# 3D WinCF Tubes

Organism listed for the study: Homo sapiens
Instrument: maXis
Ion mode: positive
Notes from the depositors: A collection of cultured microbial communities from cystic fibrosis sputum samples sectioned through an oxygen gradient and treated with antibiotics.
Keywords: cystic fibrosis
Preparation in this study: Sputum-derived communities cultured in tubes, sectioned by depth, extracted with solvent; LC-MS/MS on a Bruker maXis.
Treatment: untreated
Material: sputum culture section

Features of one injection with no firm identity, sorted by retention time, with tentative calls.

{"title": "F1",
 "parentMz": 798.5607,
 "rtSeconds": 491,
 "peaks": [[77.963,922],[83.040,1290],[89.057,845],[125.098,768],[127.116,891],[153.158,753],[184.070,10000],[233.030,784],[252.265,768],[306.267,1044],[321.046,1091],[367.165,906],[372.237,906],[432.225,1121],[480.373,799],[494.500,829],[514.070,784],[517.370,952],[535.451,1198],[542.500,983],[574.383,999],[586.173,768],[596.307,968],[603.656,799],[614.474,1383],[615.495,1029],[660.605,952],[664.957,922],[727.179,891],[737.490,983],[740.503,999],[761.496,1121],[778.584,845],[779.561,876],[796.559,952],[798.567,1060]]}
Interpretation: Tentative composition C44H81NO9P+.

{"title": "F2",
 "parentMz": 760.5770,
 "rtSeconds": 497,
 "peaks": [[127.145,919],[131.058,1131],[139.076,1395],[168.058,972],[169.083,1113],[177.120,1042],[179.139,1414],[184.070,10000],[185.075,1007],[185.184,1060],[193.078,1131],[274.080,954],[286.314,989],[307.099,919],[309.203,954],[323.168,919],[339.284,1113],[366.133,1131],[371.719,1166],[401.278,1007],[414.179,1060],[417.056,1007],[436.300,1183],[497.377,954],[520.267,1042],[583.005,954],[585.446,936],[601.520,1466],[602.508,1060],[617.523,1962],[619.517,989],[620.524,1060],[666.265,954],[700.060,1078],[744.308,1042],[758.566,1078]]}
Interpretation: Tentative composition C42H83NO8P+. This scan alone may not settle the call.

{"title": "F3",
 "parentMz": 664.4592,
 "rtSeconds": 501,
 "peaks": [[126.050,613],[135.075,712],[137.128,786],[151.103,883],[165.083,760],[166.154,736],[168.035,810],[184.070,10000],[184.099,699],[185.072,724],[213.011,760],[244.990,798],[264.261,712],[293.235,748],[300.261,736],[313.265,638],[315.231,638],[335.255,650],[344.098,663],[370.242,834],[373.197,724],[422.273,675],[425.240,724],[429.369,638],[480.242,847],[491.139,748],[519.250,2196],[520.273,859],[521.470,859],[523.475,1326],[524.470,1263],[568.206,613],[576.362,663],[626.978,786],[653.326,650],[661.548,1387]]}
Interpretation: Composition C34H67NO9P+; not identified further. This scan alone may not settle the call.

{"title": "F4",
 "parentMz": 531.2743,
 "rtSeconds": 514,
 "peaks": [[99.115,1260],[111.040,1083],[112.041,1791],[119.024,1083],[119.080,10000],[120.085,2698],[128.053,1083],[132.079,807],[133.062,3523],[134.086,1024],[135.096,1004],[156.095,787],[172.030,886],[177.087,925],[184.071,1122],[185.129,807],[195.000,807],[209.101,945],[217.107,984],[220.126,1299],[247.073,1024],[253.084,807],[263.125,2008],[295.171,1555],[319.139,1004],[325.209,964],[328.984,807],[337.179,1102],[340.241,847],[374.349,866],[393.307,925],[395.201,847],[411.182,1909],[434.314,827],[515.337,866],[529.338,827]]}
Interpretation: Low-mass fragments fit 119.080 C4H11N2O2+, 99.115 C7H15+.

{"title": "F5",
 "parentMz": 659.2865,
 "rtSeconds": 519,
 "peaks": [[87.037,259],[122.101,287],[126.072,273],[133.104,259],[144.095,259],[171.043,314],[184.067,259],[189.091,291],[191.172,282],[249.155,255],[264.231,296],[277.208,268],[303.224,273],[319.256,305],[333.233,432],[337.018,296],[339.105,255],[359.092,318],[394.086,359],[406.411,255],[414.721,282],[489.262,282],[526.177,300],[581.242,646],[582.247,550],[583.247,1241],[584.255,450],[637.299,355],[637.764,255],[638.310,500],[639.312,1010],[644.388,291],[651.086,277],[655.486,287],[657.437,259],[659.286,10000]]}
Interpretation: Neutral losses: C2H5NO2 to 584.255, C6H6 to 581.242.

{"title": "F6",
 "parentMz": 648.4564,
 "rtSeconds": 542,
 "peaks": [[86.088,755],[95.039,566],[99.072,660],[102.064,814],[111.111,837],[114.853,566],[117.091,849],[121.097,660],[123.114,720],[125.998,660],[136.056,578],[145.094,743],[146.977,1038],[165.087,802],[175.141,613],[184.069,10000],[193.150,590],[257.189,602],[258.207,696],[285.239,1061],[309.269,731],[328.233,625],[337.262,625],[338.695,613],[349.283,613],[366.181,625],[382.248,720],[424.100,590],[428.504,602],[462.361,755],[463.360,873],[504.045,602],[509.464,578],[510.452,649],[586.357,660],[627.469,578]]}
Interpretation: Tentative composition C34H67NO8P+. This scan alone may not settle the call.

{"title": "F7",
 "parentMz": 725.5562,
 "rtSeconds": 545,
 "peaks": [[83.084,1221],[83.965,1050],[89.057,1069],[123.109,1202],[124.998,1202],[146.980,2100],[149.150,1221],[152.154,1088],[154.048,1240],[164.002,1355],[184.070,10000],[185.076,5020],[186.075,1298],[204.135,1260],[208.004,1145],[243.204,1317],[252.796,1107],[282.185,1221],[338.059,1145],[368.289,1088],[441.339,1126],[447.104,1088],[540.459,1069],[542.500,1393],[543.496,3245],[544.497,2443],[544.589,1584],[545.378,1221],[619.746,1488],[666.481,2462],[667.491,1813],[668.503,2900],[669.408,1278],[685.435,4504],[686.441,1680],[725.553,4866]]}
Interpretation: Tentative composition C41H78N2O6P+.

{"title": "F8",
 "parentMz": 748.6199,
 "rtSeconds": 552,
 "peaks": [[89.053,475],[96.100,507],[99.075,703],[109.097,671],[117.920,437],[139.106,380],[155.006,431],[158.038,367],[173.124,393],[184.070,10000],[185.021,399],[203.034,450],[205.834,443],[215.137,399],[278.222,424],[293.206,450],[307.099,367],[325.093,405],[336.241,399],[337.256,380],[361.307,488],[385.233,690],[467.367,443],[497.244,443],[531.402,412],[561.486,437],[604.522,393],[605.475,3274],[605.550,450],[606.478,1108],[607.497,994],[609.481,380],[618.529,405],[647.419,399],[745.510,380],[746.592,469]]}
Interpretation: Tentative composition C42H87NO7P+.

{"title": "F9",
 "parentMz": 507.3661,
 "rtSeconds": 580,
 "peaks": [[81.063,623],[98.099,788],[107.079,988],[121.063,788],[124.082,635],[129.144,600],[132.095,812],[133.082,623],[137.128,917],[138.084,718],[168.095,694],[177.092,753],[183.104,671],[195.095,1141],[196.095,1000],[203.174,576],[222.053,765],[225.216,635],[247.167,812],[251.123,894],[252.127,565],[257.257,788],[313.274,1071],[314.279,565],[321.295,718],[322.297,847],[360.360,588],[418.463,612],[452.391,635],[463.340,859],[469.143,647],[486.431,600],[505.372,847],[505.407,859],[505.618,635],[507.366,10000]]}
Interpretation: Tentative composition C28H52NaO6+. This spectrum alone may not be enough to confirm it.

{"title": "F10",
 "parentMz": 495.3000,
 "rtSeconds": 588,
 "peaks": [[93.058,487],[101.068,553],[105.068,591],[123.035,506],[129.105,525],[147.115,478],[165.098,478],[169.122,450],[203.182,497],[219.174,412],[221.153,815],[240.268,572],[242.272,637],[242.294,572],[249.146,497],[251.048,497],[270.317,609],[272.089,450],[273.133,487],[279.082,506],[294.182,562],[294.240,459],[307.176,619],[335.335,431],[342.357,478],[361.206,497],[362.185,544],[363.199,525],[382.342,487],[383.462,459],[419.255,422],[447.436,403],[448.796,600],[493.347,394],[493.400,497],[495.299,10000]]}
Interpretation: Tentative composition C29H45NaO3P+. This ion alone may not settle the call.

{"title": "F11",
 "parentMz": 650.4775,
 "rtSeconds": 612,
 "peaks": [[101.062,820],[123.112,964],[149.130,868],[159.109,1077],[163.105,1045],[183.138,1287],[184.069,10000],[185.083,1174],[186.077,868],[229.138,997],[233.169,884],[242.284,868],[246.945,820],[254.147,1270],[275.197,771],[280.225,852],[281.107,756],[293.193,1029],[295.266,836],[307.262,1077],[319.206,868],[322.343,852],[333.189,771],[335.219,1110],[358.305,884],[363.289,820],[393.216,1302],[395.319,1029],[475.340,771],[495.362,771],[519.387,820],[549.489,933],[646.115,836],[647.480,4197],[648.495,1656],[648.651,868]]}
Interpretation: Tentative composition C34H69NO8P+. This scan alone may not settle the call.

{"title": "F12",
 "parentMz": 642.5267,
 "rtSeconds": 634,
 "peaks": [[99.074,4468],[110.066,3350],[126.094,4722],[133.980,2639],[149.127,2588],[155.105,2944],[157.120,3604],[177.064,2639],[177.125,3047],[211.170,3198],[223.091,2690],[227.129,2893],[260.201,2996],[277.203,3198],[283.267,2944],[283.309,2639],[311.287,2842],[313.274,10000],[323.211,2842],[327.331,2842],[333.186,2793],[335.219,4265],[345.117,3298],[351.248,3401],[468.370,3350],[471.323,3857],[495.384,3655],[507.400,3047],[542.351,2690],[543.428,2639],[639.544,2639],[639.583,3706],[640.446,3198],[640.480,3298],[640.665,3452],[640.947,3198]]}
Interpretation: Low-mass fragments fit 149.127 C6H17N2O2+.

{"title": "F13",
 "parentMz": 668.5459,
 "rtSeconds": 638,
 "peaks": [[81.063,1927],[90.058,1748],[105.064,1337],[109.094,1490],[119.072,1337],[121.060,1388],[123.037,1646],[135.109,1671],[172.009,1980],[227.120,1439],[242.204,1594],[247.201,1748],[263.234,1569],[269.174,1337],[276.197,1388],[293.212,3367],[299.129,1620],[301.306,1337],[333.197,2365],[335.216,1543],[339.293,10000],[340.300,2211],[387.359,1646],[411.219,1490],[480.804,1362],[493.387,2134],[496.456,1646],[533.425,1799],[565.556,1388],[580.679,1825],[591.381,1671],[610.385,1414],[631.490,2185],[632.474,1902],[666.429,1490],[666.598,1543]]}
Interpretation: Tentative composition C39H74NO7+. This spectrum alone may not be enough to confirm it.

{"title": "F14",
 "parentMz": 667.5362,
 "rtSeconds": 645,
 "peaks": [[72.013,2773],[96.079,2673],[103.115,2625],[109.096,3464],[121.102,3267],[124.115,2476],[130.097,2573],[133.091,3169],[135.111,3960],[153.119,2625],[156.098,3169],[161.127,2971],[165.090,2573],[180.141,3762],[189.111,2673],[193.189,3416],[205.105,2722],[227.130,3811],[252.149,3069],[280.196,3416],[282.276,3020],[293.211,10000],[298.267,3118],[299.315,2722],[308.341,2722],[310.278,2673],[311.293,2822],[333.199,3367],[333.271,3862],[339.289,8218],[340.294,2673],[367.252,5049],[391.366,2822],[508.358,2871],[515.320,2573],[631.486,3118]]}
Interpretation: Low-mass fragments fit 135.111 C5H15N2O2+, 121.102 C9H13+.

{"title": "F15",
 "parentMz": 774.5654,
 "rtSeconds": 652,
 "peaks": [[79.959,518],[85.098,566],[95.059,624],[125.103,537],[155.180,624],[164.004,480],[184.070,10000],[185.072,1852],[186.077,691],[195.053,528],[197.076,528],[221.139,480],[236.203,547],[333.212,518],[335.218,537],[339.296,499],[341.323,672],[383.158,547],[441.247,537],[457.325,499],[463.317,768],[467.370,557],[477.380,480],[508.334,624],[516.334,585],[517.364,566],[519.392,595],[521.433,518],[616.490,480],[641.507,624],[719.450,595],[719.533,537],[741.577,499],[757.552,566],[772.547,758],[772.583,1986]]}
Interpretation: Tentative composition C42H81NO9P+.
